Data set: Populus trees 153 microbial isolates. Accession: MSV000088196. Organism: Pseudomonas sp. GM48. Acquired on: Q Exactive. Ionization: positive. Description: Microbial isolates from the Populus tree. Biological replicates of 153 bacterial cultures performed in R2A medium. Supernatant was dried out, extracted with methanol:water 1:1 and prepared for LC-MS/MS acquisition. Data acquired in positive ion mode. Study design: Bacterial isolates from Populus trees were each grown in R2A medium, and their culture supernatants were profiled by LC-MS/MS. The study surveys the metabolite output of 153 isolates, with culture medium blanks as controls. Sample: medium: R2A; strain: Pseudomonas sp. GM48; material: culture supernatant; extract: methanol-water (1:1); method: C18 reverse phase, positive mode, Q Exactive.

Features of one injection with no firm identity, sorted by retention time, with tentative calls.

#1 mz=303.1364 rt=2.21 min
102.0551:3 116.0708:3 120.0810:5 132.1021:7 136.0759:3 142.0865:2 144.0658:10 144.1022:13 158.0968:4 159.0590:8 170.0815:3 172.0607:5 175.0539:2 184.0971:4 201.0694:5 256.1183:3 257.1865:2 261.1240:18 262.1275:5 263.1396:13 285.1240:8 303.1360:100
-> By mass alone: 172.0607 C7H10NO4+, 170.0815 C8H12NO3+, 158.0968 C11H12N+, 144.1022 C7H14NO2+, 144.0658 C6H10NO3+, 142.0865 C7H12NO2+, 136.0759 C8H10NO+, 132.1021 C6H14NO2+, 120.0810 C8H10N+, 116.0708 C5H10NO2+, 102.0551 C4H8NO2+.

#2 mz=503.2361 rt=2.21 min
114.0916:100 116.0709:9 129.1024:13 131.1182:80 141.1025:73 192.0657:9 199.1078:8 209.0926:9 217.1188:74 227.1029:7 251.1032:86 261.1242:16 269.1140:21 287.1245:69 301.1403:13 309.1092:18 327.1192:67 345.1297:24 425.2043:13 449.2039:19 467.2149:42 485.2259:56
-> Likely formula C21H34N4O10 ([M+H]+, ion C21H35N4O10+).
Annotated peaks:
- 485.2259: C21H33N4O9+ (H2O lost)
- 467.2149: C21H31N4O8+ (2 H2O lost)
- 449.2039: C21H29N4O7+ (3 H2O lost)
- 425.2043: C19H29N4O7+ (C2H6O3 lost)
- 345.1297: C14H21N2O8+ (C7H14N2O2 lost)
- 327.1192: C14H19N2O7+ (C7H16N2O3 lost)
- 309.1092: C14H17N2O6+ (C7H18N2O4 lost)
- 301.1403: C13H21N2O6+
- 287.1245: C12H19N2O6+
- 269.1140: C12H17N2O5+
- 261.1242: C14H17N2O3+
- 251.1032: C12H15N2O4+
- 227.1029: C10H15N2O4+
- 217.1188: C9H17N2O4+
- 209.0926: C10H13N2O3+
- 199.1078: C9H15N2O3+
- 192.0657: C10H10NO3+
- 141.1025: C7H13N2O+
- 131.1182: C6H15N2O+
- 129.1024: C6H13N2O+
- 116.0709: C5H10NO2+
- 114.0916: C6H12NO+

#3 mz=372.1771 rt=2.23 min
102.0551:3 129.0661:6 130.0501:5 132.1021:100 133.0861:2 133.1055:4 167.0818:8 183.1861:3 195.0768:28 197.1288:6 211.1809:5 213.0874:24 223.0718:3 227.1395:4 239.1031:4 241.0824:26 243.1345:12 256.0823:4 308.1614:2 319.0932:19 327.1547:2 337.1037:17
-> Likely formula C16H25N3O7 ([M+H]+, ion C16H26N3O7+).
Annotated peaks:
- 243.1345: C11H19N2O4+ (C5H7NO3 lost)
- 241.0824: C10H13N2O5+ (C6H13NO2 lost)
- 239.1031: C11H15N2O4+ (C5H11NO3 lost)
- 227.1395: C11H19N2O3+ (C5H7NO4 lost)
- 213.0874: C9H13N2O4+ (C7H13NO3 lost)
- 211.1809: C12H23N2O+ (C4H3NO6 lost)
- 197.1288: C10H17N2O2+ (C6H9NO5 lost)
- 195.0768: C9H11N2O3+ (C7H15NO4 lost)
- 167.0818: C8H11N2O2+
- 132.1021: C6H14NO2+
- 130.0501: C5H8NO3+
- 129.0661: C5H9N2O2+
Ranked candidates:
- Glu-Glu-Ile, CCC(C)C(NC(=O)C(CCC(=O)O)NC(=O)C(N)CCC(=O)O)C(=O)O as [M+H-H2O]+ 0.05
- Glu-Glu-Leu, CC(C)CC(NC(=O)C(CCC(=O)O)NC(=O)C(N)CCC(=O)O)C(=O)O as [M+H-H2O]+ 0.04
- CCC(C)C(NC(=O)C(CCC(=O)O)NC(=O)C1CCC(=O)N1)C(=O)O as [M+H]+ (in silico) 0.04
- not listed 0.87

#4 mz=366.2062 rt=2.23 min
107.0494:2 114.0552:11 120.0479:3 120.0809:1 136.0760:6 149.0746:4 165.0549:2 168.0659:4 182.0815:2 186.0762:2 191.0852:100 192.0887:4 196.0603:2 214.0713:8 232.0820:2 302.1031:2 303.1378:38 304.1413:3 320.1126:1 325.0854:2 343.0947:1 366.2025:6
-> Formula candidates: C23H28NO3+ (score 0.77, explains 61%); C15H32N3O5S+ (score 0.22, explains 74%). Assuming C23H28NO3+: assigned ions: 303.1378 C21H19O2+, 191.0852 C15H11+, 136.0760 C8H10NO+, 114.0552 C5H8NO2+.

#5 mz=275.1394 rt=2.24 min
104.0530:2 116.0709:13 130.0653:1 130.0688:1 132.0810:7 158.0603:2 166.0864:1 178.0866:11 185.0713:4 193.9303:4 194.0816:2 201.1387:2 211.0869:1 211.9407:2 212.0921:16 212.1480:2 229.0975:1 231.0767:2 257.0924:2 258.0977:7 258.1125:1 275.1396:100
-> Likely formula C15H18N2O3 ([M+H]+, ion C15H19N2O3+).
Annotated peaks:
- 275.1396: precursor
- 258.1125: C15H16NO3+ (NH3 lost)
- 231.0767: C12H11N2O3+ (C3H8 lost)
- 229.0975: C13H13N2O2+ (C2H6O lost)
- 211.0869: C13H11N2O+ (C2H8O2 lost)
- 201.1387: C13H17N2+ (C2H2O3 lost)
- 194.0816: C10H12NO3+ (C5H7N lost)
- 185.0713: C11H9N2O+ (C4H10O2 lost)
- 178.0866: C10H12NO2+ (C5H7NO lost)
- 166.0864: C9H12NO2+ (C6H7NO lost)
- 158.0603: C10H8NO+ (C5H11NO2 lost)
- 132.0810: C9H10N+ (C6H9NO3 lost)
- 130.0653: C9H8N+ (C6H11NO3 lost)
- 116.0709: C5H10NO2+ (C10H9NO lost)

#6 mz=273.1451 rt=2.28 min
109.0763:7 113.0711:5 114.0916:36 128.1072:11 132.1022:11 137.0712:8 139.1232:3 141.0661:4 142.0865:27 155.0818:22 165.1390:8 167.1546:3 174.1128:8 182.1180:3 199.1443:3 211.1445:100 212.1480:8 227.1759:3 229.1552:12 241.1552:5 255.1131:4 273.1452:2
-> Likely formula C12H20N2O5 ([M+H]+, ion C12H21N2O5+). Likely class: Carboxylic acids and derivatives.
Annotated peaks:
- 273.1452: precursor
- 229.1552: C11H21N2O3+ (CO2 lost)
- 211.1445: C11H19N2O2+ (CH2O3 lost)
- 174.1128: C8H16NO3+ (C4H5NO2 lost)
- 165.1390: C10H17N2+ (C2H4O5 lost)
- 155.0818: C7H11N2O2+ (C5H10O3 lost)
- 142.0865: C7H12NO2+ (C5H9NO3 lost)
- 137.0712: C7H9N2O+ (C5H12O4 lost)
- 132.1022: C6H14NO2+ (C6H7NO3 lost)
- 128.1072: C7H14NO+ (C5H7NO4 lost)
- 114.0916: C6H12NO+ (C6H9NO4 lost)
- 113.0711: C5H9N2O+ (C7H12O4 lost)
- 109.0763: C6H9N2+ (C6H12O5 lost)

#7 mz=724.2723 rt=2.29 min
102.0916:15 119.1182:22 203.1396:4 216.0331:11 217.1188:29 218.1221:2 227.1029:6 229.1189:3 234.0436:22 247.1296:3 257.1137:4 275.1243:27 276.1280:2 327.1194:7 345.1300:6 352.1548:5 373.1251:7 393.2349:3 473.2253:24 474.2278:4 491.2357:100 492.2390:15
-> Formula candidates: C37H46N3O8S2+ (score 0.09, explains 100%). By mass alone: 119.1182 C5H15N2O+, 102.0916 C5H12NO+.

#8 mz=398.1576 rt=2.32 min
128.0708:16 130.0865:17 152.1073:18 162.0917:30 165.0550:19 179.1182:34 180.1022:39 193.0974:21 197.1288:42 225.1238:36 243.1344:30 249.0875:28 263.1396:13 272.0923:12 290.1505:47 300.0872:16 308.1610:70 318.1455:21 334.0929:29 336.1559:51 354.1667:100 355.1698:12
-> By mass alone: 152.1073 C9H14NO+, 130.0865 C6H12NO2+, 128.0708 C6H10NO2+.

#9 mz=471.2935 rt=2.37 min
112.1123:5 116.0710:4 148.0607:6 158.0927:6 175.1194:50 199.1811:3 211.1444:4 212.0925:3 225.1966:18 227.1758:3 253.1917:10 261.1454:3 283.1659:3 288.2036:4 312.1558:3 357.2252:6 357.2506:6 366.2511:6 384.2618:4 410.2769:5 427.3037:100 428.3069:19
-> Mass differences fit CO2 to 427.3037. By mass alone: 158.0927 C6H12N3O2+, 148.0607 C5H10NO4+, 112.1123 C7H14N+.

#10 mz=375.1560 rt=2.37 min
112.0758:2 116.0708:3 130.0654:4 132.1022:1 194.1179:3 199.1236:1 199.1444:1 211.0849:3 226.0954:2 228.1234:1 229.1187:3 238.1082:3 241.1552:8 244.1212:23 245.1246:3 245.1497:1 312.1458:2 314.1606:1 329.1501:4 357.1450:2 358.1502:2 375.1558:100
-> Ion formula probably C19H23N2O6+. A better scan would help confirm this.
Annotated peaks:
- 375.1558: precursor
- 357.1450: C19H21N2O5+ (H2O lost)
- 329.1501: C18H21N2O4+ (CH2O2 lost)
- 244.1212: C14H16N2O2+•
- 238.1082: C12H16NO4+ (C7H7NO2 lost)
- 229.1187: C10H17N2O4+ (C9H6O2 lost)
- 228.1234: C11H18NO4+ (C8H5NO2 lost)
- 211.0849: C10H13NO4+•
- 199.1236: C13H15N2+ (C6H8O6 lost)
- 194.1179: C11H16NO2+ (C8H7NO4 lost)
- 132.1022: C6H14NO2+
- 130.0654: C9H8N+
- 116.0708: C5H10NO2+
- 112.0758: C6H10NO+

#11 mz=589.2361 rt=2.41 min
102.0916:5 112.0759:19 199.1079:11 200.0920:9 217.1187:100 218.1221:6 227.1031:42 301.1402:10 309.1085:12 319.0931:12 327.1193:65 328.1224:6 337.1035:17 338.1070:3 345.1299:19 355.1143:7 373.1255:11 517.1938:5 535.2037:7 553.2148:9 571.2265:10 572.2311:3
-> Ion formula probably C24H37N4O13+.
Annotated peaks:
- 571.2265: C24H35N4O12+ (H2O lost)
- 553.2148: C24H33N4O11+ (2 H2O lost)
- 535.2037: C24H31N4O10+ (3 H2O lost)
- 373.1255: C15H21N2O9+
- 355.1143: C15H19N2O8+
- 345.1299: C14H21N2O8+
- 337.1035: C15H17N2O7+
- 327.1193: C14H19N2O7+
- 319.0931: C15H15N2O6+
- 309.1085: C14H17N2O6+
- 301.1402: C13H21N2O6+
- 227.1031: C10H15N2O4+
- 217.1187: C9H17N2O4+
- 200.0920: C9H14NO4+
- 199.1079: C9H15N2O3+
- 112.0759: C6H10NO+
- 102.0916: C5H12NO+

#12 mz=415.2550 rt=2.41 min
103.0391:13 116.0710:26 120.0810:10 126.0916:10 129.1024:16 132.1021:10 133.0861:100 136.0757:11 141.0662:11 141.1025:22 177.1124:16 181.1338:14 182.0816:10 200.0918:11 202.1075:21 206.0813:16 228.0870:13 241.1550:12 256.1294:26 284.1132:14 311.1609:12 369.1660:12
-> Likely formula C19H34N4O6 ([M+H]+, ion C19H35N4O6+). A better scan would help confirm this.
Annotated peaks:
- 311.1609: C15H23N2O5+ (C4H12N2O lost)
- 284.1132: C13H18NO6+ (C6H17N3 lost)
- 256.1294: C11H18N3O4+ (C8H17NO2 lost)
- 241.1550: C12H21N2O3+ (C7H14N2O3 lost)
- 228.0870: C10H14NO5+ (C9H21N3O lost)
- 206.0813: C11H12NO3+
- 202.1075: C9H16NO4+
- 200.0918: C9H14NO4+
- 182.0816: C9H12NO3+
- 181.1338: C10H17N2O+
- 177.1124: C8H17O4+
- 141.1025: C7H13N2O+
- 141.0662: C6H9N2O2+
- 136.0757: C8H10NO+
- 133.0861: C6H13O3+
- 132.1021: C6H14NO2+
- 129.1024: C6H13N2O+
- 126.0916: C7H12NO+
- 120.0810: C8H10N+
- 116.0710: C5H10NO2+
- 103.0391: C4H7O3+
Ranked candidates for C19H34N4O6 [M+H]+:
- CC(C)C(NC(=O)C(NC(=O)C1CCCN1C(=O)C(N)C(C)O)C(C)C)C(=O)O (in silico) 0.13
- not listed 0.87

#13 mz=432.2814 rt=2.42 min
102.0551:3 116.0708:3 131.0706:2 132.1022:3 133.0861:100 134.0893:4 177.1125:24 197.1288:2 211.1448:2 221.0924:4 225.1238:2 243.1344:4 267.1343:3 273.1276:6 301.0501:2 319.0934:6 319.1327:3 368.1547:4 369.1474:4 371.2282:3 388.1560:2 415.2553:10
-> [M+NH4]+ of C18H38O10; probably Nonaethylene glycol, OCCOCCOCCOCCOCCOCCOCCOCCOCCO or a near isomer. Likely class: Organooxygen compounds.
Annotated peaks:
- 415.2553: C18H39O10+ (NH3 lost)
- 177.1125: C8H17O4+
- 133.0861: C6H13O3+
Ranked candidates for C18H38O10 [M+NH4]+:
- Nonaethylene glycol, OCCOCCOCCOCCOCCOCCOCCOCCOCCO 0.36
- not listed 0.64

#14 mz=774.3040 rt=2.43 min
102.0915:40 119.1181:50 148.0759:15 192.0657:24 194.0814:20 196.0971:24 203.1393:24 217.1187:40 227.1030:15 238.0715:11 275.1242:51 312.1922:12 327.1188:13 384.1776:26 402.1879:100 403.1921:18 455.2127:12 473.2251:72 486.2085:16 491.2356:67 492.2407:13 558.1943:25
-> By mass alone: 119.1181 C5H15N2O+, 102.0915 C5H12NO+.

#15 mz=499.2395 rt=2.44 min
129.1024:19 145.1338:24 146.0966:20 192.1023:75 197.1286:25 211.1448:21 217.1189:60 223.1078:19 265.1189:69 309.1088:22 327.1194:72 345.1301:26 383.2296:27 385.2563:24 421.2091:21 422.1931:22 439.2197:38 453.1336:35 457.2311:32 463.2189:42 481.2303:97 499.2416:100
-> Ion formula probably C22H35N4O9+.
Annotated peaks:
- 499.2416: precursor
- 481.2303: C22H33N4O8+ (H2O lost)
- 463.2189: C22H31N4O7+ (2 H2O lost)
- 439.2197: C20H31N4O7+ (C2H4O2 lost)
- 422.1931: C20H28N3O7+ (C2H7NO2 lost)
- 421.2091: C20H29N4O6+ (C2H6O3 lost)
- 385.2563: C19H35N3O5+•
- 383.2296: C18H31N4O5+ (C4H4O4 lost)
- 345.1301: C14H21N2O8+ (C8H14N2O lost)
- 327.1194: C14H19N2O7+ (C8H16N2O2 lost)
- 309.1088: C14H17N2O6+ (C8H18N2O3 lost)
- 265.1189: C13H17N2O4+
- 223.1078: C11H15N2O3+
- 217.1189: C9H17N2O4+
- 211.1448: C11H19N2O2+
- 197.1286: C10H17N2O2+
- 192.1023: C11H14NO2+
- 146.0966: C10H12N+
- 145.1338: C7H17N2O+
- 129.1024: C6H13N2O+

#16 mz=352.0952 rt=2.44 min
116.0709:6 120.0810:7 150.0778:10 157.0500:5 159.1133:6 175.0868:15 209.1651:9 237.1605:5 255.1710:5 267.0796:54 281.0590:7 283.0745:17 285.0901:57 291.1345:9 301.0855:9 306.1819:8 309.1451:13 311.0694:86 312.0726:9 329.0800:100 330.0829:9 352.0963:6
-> By mass alone: 157.0500 C7H9O4+, 150.0778 C6H8N5+, 120.0810 C8H10N+, 116.0709 C5H10NO2+.

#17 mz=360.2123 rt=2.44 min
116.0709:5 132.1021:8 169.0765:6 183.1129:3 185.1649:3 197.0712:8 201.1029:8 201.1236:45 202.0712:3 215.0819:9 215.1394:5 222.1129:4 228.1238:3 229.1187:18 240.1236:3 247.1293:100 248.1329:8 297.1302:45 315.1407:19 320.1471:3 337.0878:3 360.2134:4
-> Tentatively Leu-Asp-Ile, CCC(C)C(NC(=O)C(CC(=O)O)NC(=O)C(N)CC(C)C)C(=O)O or a related isomer (C16H29N3O6, [M+H]+).
Annotated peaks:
- 360.2134: precursor
- 247.1293: C10H19N2O5+ (C6H11NO lost)
- 229.1187: C10H17N2O4+ (C6H13NO2 lost)
- 215.1394: C10H19N2O3+ (C6H11NO3 lost)
- 201.1236: C9H17N2O3+ (C7H13NO3 lost)
- 197.0712: C12H9N2O+ (C4H21NO5 lost)
- 169.0765: C11H9N2+ (C5H21NO6 lost)
- 132.1021: C6H14NO2+
- 116.0709: C5H10NO2+

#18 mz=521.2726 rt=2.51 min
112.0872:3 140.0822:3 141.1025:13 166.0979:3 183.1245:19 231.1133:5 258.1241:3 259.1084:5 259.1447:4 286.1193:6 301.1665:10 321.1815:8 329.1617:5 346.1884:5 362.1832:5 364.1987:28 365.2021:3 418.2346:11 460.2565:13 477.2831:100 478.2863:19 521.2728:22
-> Ion formula probably C24H37N6O7+.
Annotated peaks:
- 521.2728: precursor
- 477.2831: C23H37N6O5+ (CO2 lost)
- 460.2565: C23H34N5O5+ (CH3NO2 lost)
- 418.2346: C22H32N3O5+ (C2H5N3O2 lost)
- 364.1987: C17H26N5O4+ (C7H11NO3 lost)
- 362.1832: C17H24N5O4+ (C7H13NO3 lost)
- 346.1884: C17H24N5O3+ (C7H13NO4 lost)
- 329.1617: C17H21N4O3+ (C7H16N2O4 lost)
- 321.1815: C17H25N2O4+
- 301.1665: C16H21N4O2+
- 286.1193: C15H16N3O3+
- 259.1447: C15H19N2O2+
- 259.1084: C14H15N2O3+
- 231.1133: C13H15N2O2+
- 183.1245: C8H15N4O+
- 141.1025: C7H13N2O+

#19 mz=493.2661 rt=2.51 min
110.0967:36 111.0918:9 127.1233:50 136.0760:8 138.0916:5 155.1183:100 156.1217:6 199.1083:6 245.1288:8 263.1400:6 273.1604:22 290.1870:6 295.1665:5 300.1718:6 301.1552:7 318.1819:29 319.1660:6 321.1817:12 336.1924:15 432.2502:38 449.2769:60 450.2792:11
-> Formula candidates: C24H37N4O7+ (score 0.31, explains 93%). Mass differences fit CO2 to 449.2769. By mass alone: 155.1183 C8H15N2O+, 138.0916 C8H12NO+, 136.0760 C8H10NO+, 127.1233 C7H15N2+, 111.0918 C6H11N2+, 110.0967 C7H12N+.

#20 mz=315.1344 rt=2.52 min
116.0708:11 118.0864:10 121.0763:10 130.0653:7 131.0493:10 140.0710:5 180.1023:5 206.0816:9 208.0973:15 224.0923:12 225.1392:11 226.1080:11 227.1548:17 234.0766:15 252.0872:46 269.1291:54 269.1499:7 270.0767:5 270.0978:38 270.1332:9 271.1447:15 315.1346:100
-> Likely formula C17H18N2O4 ([M+H]+, ion C17H19N2O4+). A better scan would help confirm this.
Annotated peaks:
- 315.1346: precursor
- 271.1447: C16H19N2O2+ (CO2 lost)
- 270.0767: C15H12NO4+ (C2H7N lost)
- 269.1291: C16H17N2O2+ (CH2O2 lost)
- 234.0766: C12H12NO4+ (C5H7N lost)
- 227.1548: C15H19N2+ (C2O4 lost)
- 226.1080: C11H16NO4+ (C6H3N lost)
- 225.1392: C15H17N2+ (C2H2O4 lost)
- 224.0923: C11H14NO4+ (C6H5N lost)
- 208.0973: C11H14NO3+ (C6H5NO lost)
- 206.0816: C11H12NO3+ (C6H7NO lost)
- 180.1023: C10H14NO2+ (C7H5NO2 lost)
- 140.0710: C7H10NO2+ (C10H9NO2 lost)
- 131.0493: C9H7O+ (C8H12N2O3 lost)
- 130.0653: C9H8N+ (C8H11NO4 lost)
- 121.0763: C7H9N2+ (C10H10O4 lost)
- 118.0864: C5H12NO2+ (C12H7NO2 lost)
- 116.0708: C5H10NO2+ (C12H9NO2 lost)

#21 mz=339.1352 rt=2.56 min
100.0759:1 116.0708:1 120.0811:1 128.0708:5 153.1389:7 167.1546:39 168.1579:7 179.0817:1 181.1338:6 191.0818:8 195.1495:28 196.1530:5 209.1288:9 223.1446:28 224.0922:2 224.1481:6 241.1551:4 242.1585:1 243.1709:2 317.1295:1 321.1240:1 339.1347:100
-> Formula candidates: C14H24N2NaO4S+ (score 0.24, explains 77%). By mass alone: 153.1389 C9H17N2+, 128.0708 C6H10NO2+.

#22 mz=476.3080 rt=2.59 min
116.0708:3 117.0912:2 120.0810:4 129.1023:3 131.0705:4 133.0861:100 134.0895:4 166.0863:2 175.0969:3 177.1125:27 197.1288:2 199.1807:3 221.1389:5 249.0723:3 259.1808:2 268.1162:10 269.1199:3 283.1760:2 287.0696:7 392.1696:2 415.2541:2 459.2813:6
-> [M+NH4]+ of C20H42O11, probably decaethylene glycol, OCCOCCOCCOCCOCCOCCOCCOCCOCCOCCO. Likely class: Organooxygen compounds.
Annotated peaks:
- 459.2813: C20H43O11+ (NH3 lost)
- 221.1389: C10H21O5+ (*CCOCCOCCOCCOCCO)
- 177.1125: C8H17O4+ (*CCOCCOCCOCCO)
- 133.0861: C6H13O3+ (*CCOCCOCCO)
- 131.0705: C6H11O3+
Ranked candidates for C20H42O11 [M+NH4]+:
- decaethylene glycol, OCCOCCOCCOCCOCCOCCOCCOCCOCCOCCO 0.83
- not listed 0.17
